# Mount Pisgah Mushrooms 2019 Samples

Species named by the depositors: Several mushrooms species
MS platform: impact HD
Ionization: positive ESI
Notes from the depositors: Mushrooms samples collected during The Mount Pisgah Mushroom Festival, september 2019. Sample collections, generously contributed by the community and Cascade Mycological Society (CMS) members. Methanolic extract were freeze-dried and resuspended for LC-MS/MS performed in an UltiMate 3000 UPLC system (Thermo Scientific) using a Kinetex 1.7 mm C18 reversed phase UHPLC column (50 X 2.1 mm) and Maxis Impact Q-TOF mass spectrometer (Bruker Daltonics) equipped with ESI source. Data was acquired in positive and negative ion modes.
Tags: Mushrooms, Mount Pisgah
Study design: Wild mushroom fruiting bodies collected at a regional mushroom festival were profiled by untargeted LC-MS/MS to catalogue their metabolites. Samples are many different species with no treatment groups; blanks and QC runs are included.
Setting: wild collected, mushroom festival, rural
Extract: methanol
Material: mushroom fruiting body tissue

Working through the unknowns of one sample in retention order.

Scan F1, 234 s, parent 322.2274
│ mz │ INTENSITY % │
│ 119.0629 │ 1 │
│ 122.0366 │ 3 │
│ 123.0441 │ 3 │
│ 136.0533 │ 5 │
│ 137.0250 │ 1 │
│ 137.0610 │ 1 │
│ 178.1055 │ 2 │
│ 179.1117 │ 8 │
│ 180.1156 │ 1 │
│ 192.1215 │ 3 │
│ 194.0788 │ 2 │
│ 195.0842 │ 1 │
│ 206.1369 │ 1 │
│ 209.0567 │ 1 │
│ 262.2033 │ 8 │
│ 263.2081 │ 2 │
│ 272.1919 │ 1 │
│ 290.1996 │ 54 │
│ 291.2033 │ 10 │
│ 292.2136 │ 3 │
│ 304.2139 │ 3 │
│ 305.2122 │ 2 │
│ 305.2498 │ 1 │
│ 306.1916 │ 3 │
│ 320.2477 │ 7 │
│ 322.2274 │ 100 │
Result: Mass differences fit CH4O to 290.1996. No confident formula. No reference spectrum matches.

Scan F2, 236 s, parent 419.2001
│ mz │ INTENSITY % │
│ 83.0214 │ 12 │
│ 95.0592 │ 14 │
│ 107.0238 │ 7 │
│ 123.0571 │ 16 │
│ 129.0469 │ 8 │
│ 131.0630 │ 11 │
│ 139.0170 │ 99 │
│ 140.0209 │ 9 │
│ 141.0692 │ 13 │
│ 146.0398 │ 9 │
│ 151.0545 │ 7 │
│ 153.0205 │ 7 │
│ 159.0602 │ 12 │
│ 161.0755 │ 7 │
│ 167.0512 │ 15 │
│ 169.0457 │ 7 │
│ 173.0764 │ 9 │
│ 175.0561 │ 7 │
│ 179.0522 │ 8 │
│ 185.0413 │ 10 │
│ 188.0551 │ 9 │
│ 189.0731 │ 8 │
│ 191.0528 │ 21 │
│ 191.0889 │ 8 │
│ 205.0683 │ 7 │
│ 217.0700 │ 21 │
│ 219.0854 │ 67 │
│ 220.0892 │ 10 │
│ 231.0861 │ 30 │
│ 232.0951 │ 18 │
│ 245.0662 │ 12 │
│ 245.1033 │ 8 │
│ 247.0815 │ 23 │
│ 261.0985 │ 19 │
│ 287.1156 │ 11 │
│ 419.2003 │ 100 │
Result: Small ions: 141.0692 C11H9+. No confident formula. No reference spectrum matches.

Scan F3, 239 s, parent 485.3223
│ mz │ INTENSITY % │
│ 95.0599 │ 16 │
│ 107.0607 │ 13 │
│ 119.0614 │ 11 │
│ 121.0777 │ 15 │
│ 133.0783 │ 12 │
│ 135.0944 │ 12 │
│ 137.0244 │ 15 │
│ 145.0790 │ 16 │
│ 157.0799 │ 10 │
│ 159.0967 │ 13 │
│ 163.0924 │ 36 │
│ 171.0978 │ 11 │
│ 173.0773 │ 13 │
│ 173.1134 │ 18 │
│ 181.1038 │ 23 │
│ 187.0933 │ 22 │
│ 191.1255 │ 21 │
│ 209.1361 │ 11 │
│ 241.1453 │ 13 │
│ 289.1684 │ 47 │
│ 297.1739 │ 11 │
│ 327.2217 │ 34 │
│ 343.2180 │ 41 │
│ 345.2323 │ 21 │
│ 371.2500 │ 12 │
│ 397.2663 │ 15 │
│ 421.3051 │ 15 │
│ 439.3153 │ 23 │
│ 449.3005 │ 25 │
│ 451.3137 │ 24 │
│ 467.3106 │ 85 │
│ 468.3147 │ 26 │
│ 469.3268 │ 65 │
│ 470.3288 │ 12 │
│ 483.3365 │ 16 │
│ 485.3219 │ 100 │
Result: Mass differences fit H2O to 467.3106, 2 H2O to 449.3005, CH2O2 to 439.3153, CH2O2 + H2O to 421.3051. Small ions: 107.0607 C6H7N2+, 95.0599 C5H7N2+. No confident formula. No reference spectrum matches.

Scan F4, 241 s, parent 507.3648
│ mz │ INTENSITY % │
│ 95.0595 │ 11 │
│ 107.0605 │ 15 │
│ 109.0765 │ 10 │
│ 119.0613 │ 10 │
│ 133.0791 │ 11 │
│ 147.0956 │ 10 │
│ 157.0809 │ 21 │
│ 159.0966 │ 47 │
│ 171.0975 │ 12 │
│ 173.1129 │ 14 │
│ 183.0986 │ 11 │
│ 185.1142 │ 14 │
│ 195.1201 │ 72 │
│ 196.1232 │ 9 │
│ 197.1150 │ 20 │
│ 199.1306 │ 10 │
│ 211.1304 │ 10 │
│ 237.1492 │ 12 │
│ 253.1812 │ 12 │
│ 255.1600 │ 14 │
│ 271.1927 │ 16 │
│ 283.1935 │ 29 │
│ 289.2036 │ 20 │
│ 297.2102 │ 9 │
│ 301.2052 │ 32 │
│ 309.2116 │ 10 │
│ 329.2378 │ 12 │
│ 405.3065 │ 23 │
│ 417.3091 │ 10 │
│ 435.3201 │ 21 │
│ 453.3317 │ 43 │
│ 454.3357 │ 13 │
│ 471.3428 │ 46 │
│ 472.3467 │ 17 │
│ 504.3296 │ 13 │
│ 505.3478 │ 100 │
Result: Mass differences fit 2 H2O to 471.3428, 3 H2O to 453.3317. Small ions: 109.0765 C6H9N2+, 107.0605 C6H7N2+, 95.0595 C5H7N2+. No confident formula. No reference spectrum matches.

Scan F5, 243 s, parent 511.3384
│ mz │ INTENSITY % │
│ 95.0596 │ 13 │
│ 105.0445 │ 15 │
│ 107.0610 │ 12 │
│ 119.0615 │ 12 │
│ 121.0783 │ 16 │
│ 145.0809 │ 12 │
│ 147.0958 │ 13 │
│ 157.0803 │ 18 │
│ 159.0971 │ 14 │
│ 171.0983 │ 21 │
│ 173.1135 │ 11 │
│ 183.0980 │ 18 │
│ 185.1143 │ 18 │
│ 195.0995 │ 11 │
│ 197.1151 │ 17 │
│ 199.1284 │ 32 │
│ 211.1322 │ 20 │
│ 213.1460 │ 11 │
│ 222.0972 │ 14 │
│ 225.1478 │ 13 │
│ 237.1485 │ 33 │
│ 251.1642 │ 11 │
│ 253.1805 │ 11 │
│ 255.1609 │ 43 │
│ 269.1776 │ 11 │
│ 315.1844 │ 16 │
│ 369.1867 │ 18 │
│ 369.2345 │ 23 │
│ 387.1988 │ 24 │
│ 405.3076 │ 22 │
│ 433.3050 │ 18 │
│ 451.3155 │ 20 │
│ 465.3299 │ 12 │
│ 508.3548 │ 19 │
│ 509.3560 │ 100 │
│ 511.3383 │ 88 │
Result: Mass differences fit CH2O2 to 465.3299, C2H4O2 to 451.3155. Small ions: 105.0445 C6H5N2+, 95.0596 C5H7N2+. No confident formula. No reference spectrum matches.

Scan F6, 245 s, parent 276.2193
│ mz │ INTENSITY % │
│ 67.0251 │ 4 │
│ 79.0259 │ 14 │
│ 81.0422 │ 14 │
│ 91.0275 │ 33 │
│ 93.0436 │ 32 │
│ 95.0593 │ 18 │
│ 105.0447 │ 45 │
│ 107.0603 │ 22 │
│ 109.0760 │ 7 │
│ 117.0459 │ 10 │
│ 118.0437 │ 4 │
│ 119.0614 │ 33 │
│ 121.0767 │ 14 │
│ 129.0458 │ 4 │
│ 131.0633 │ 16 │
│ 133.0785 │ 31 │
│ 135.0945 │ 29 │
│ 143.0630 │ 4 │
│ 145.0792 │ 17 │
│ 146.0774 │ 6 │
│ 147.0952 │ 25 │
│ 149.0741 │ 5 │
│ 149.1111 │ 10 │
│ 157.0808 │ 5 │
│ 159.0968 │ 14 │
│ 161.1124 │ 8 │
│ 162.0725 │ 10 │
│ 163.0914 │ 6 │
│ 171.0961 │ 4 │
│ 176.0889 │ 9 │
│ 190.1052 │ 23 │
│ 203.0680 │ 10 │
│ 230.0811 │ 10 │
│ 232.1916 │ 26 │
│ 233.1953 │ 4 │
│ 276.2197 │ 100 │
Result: Small ions: 109.0760 C6H9N2+, 107.0603 C6H7N2+, 105.0447 C6H5N2+. No confident formula. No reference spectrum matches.

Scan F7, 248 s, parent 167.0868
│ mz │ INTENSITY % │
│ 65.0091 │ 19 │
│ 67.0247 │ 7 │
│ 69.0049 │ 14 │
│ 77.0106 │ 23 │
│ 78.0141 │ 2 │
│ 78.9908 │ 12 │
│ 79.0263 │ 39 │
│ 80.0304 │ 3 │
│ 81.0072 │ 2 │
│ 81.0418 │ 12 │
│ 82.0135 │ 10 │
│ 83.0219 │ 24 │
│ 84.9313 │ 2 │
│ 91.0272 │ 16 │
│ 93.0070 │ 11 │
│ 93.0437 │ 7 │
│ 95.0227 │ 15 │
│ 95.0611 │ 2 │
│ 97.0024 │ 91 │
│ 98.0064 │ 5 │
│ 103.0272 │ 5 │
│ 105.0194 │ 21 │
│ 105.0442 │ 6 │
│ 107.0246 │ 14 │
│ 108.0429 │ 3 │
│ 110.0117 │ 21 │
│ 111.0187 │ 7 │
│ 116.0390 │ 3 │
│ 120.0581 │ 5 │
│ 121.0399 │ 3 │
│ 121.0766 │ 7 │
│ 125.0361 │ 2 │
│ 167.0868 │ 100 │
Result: No confident formula. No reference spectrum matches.

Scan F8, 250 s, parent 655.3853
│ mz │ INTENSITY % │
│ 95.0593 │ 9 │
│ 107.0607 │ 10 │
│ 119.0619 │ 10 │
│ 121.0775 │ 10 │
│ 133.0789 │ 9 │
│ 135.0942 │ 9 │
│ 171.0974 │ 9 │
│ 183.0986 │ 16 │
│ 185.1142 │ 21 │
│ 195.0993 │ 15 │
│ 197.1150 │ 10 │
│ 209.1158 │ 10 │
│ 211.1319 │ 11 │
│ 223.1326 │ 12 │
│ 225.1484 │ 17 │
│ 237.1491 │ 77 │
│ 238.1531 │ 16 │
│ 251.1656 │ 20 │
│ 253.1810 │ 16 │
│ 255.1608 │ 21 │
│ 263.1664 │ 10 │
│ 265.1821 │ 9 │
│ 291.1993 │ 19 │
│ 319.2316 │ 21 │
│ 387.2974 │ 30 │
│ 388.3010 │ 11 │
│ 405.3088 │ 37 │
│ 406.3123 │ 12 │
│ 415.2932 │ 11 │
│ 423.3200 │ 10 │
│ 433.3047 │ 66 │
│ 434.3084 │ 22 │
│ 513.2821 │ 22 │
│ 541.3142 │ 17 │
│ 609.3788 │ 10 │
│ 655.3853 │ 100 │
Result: Mass differences fit CH2O2 to 609.3788. Small ions: 107.0607 C6H7N2+. No confident formula. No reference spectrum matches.

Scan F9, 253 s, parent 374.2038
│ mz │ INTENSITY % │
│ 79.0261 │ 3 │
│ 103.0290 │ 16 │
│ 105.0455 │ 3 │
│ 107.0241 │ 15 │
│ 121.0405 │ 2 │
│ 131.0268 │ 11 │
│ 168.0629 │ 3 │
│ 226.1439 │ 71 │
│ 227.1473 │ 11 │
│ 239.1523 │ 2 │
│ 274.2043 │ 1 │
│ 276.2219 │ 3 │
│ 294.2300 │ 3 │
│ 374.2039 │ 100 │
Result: No confident formula. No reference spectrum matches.

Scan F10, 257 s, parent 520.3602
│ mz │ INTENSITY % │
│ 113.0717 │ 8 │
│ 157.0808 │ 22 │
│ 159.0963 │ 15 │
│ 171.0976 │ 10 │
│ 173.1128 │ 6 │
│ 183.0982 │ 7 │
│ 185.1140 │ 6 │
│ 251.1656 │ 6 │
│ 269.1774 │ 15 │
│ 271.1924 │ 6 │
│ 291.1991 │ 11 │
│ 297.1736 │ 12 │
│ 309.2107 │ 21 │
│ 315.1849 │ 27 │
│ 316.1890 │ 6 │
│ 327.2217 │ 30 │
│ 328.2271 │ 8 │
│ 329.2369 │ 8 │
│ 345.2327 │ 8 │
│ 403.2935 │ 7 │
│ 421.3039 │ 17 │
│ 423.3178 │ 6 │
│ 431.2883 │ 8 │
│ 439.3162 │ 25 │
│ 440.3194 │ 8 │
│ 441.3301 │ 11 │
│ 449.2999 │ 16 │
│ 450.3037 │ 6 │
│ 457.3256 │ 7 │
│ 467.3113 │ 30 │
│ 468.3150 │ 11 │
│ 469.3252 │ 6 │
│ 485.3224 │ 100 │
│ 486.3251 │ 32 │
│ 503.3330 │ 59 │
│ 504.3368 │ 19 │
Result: Mass differences fit NH3 to 503.3330, H2O + NH3 to 485.3224. Small ions: 113.0717 C5H9N2O+. No confident formula. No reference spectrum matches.

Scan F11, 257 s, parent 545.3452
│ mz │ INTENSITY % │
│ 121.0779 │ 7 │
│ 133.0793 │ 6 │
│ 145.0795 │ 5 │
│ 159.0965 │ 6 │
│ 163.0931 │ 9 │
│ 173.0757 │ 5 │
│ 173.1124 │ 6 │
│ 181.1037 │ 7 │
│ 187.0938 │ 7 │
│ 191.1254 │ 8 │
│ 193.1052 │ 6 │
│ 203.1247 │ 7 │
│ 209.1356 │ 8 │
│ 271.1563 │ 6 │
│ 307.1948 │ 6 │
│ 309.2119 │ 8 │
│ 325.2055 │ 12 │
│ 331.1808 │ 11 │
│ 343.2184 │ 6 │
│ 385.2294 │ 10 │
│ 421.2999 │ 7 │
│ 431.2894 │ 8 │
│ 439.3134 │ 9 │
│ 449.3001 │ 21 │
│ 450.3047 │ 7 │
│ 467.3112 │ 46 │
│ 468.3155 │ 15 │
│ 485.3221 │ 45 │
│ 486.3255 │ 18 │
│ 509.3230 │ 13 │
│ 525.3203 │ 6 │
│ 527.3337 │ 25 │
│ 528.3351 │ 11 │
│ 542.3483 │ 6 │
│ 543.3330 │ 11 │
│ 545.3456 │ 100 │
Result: Mass differences fit H2O to 527.3337, 2 H2O to 509.3230, C2H4O2 to 485.3221. No confident formula. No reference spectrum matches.

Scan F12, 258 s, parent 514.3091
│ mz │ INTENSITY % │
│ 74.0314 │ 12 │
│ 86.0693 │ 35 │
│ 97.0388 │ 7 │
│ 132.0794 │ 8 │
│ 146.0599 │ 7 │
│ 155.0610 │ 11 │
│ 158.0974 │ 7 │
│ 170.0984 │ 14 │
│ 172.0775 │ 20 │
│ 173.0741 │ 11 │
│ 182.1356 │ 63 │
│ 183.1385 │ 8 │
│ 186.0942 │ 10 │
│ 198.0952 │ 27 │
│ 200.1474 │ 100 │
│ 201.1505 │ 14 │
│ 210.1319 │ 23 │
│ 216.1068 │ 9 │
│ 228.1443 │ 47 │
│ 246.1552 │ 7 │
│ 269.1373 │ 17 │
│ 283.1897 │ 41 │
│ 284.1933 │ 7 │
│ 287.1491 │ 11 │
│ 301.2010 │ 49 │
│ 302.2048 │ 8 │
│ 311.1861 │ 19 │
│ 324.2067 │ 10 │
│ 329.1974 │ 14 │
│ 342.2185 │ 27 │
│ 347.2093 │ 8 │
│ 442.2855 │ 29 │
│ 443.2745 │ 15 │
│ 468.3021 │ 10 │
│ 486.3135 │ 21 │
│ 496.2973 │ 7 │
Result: Mass differences fit CO to 486.3135, CH2O2 to 468.3021. Small ions: 97.0388 C4H5N2O+. No confident formula. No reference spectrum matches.

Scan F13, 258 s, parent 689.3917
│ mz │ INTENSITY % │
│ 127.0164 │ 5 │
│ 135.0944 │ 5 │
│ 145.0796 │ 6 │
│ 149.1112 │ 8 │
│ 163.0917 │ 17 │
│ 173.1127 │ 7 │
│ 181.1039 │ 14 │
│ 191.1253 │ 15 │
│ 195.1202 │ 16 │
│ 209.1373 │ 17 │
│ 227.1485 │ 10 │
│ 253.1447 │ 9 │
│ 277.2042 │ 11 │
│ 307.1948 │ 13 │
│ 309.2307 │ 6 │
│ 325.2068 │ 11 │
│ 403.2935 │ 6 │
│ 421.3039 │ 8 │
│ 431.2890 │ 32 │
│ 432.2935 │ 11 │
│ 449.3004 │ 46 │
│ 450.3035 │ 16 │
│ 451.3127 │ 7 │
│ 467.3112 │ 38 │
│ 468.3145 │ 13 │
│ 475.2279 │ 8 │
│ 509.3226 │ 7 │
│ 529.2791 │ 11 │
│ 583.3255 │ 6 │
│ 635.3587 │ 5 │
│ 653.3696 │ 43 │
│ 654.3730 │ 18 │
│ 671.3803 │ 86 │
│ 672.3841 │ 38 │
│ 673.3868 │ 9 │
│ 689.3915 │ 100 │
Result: Mass differences fit H2O to 671.3803, 2 H2O to 653.3696. No confident formula. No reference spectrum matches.

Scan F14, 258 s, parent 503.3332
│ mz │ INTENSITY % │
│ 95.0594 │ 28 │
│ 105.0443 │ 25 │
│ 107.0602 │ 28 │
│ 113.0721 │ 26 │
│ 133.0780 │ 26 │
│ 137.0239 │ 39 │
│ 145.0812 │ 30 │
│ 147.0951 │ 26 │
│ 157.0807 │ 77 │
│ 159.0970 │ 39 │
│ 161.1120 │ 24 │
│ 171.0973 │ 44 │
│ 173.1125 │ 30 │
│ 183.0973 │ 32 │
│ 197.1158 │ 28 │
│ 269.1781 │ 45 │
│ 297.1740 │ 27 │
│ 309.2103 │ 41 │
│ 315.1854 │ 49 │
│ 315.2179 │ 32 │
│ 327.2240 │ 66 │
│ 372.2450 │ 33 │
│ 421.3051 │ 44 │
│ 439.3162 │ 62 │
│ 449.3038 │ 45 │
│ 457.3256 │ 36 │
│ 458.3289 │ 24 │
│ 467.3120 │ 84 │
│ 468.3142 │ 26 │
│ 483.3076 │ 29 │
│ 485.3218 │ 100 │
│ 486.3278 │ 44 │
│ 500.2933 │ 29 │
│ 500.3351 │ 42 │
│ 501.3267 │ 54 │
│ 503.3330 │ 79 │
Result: Mass differences fit H2O to 485.3218, 2 H2O to 467.3120, CH2O2 to 457.3256, CH2O2 + H2O to 439.3162. Small ions: 107.0602 C6H7N2+, 105.0443 C6H5N2+. Ranked ion formulas (unconfirmed): C24H44N6NaO4+ 0.08. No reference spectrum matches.

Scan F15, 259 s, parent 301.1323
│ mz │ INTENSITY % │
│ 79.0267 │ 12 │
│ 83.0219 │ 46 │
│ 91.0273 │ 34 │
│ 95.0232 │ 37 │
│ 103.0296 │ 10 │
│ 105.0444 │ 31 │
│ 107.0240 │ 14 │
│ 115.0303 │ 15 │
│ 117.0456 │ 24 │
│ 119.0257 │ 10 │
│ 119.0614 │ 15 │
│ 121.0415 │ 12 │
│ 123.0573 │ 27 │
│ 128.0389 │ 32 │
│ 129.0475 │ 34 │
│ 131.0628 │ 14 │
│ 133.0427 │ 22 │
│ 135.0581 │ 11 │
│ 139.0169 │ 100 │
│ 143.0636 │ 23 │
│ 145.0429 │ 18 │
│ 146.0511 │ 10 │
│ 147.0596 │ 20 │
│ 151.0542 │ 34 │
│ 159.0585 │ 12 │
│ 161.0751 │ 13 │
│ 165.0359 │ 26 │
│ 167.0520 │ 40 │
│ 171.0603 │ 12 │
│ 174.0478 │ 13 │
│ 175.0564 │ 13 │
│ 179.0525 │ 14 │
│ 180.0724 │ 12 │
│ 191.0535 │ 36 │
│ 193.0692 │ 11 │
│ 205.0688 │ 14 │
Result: Small ions: 105.0444 C6H5N2+, 95.0232 C4H3N2O+. No confident formula. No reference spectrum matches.

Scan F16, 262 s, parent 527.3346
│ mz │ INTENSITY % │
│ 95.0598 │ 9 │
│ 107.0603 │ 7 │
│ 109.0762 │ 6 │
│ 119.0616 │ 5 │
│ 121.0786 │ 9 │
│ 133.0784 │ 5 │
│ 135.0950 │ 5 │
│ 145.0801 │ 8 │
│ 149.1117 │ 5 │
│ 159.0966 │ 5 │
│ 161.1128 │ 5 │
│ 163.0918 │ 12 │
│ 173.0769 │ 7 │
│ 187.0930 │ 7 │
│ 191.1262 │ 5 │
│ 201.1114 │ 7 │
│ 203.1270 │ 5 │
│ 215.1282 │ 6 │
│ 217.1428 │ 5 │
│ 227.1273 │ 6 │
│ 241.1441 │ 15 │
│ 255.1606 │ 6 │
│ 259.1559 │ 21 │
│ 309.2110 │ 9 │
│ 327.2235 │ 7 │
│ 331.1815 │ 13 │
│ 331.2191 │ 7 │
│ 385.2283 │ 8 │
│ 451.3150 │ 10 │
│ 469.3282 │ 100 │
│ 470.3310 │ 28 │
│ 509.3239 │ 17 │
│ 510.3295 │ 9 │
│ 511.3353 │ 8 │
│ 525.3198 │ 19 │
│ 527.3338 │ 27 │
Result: Mass differences fit H2O to 509.3239. Small ions: 109.0762 C6H9N2+, 107.0603 C6H7N2+, 95.0598 C5H7N2+. No confident formula. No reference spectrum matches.
